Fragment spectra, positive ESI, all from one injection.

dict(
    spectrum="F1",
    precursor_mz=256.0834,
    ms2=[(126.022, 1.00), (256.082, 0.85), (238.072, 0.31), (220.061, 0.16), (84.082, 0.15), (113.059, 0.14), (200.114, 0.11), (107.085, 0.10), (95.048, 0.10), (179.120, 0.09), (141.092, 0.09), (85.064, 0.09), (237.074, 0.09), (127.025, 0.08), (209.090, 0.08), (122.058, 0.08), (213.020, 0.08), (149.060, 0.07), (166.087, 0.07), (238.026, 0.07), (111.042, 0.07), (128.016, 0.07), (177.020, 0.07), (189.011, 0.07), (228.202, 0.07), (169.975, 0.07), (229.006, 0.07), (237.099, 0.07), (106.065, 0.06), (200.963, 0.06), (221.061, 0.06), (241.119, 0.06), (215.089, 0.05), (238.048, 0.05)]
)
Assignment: Neutral losses: H2O to 238.072, 2 H2O to 220.061. Fragments with one fitting formula: 107.085 C8H11+, 106.065 C7H8N+. Elutes at 0.6 min.

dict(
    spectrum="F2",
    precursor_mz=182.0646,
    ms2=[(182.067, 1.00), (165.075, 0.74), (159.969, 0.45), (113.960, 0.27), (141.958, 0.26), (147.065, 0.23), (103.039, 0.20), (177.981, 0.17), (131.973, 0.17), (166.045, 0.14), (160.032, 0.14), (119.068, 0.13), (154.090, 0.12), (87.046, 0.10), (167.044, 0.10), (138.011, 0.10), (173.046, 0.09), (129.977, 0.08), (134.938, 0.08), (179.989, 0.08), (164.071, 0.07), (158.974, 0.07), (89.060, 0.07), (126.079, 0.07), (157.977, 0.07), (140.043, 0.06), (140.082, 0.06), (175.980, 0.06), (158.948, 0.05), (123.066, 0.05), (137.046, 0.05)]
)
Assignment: Fragments with one fitting formula: 103.039 C4H7O3+. Elutes at 0.8 min.

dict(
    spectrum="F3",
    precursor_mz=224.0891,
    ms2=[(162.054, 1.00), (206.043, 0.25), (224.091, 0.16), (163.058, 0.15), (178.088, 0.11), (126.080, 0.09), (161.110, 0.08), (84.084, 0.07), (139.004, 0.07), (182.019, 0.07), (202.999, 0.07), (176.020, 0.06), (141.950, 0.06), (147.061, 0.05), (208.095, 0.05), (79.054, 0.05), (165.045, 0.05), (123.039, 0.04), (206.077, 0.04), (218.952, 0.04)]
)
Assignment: Ion formula C9H15NNaO4+; adduct and structure open. This ion alone may not settle the call. Elutes at 0.9 min.

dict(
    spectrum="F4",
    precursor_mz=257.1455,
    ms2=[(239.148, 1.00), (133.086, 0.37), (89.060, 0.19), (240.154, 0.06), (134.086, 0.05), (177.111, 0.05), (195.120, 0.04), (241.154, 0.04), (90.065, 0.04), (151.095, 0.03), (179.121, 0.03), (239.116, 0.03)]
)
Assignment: Fragments with one fitting formula: 133.086 C6H13O3+, 89.060 C4H9O2+. Elutes at 2.2 min.

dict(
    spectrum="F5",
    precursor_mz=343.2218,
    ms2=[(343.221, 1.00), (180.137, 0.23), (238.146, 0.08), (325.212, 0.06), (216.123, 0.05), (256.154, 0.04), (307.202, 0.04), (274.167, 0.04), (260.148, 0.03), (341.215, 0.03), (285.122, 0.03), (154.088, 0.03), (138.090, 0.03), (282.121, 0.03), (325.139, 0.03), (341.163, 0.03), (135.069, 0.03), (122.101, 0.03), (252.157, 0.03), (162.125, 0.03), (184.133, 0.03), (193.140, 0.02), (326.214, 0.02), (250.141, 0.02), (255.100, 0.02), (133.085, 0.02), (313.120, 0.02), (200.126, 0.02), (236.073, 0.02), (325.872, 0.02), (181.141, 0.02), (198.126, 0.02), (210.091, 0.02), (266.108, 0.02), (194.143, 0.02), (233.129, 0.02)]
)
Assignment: Neutral losses: H2O to 325.212, 2 H2O to 307.202. Ranked ion formulas (unconfirmed): C17H31N2O5+ (score 0.79, explains 57%). The first would be C17H30N2O5 as [M+H]+. Assuming C17H31N2O5+: main product ions: 325.212 C17H29N2O4+, 307.202 C17H27N2O3+, 260.148 C12H22NO5+, 256.154 C13H22NO4+, 216.123 C10H18NO4+, 184.133 C10H18NO2+, 180.137 C11H18NO+, 138.090 C8H12NO+. Elutes at 2.2 min.

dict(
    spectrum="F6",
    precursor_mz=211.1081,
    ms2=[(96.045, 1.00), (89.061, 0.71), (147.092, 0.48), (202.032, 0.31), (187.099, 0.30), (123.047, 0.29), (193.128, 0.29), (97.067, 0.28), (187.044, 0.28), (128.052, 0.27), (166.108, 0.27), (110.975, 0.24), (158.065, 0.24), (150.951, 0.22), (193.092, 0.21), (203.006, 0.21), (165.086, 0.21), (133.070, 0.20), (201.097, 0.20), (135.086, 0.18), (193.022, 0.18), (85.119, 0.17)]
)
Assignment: Ion formula probably C10H15N2O3+. A better scan would help confirm this. Elutes at 2.3 min.

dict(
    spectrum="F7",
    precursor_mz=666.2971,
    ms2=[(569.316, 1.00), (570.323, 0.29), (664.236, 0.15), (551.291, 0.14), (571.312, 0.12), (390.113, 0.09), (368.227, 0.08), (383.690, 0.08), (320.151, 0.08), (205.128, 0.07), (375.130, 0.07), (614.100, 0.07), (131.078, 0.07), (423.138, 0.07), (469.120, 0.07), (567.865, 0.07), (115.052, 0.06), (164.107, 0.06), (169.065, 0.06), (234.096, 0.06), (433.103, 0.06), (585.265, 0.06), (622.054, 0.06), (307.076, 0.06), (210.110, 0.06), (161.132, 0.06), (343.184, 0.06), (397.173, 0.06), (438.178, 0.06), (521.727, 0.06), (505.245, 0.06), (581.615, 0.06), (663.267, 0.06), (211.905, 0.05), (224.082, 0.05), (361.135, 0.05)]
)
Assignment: Fragments with one fitting formula: 164.107 C10H14NO+, 161.132 C12H17+. Elutes at 2.8 min.

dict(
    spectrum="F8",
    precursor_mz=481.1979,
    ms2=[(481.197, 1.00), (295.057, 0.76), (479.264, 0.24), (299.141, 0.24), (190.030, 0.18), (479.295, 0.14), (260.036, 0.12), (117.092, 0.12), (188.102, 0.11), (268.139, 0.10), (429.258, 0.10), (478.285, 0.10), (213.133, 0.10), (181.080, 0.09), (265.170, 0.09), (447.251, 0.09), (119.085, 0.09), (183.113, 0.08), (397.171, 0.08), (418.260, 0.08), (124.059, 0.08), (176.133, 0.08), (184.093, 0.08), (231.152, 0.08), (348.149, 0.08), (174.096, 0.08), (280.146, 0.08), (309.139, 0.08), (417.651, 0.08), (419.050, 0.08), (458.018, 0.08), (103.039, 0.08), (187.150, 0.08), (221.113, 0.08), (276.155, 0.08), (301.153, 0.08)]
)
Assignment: Fragments with one fitting formula: 119.085 C9H11+, 117.092 C6H13O2+, 103.039 C4H7O3+. Elutes at 4.6 min.

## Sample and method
Species: Homo sapiens
Acquired on: maXis
Study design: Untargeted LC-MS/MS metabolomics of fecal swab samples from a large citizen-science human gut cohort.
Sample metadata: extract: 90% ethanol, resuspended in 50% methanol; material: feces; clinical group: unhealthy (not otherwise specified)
Data set: AmericanGut3K dataset
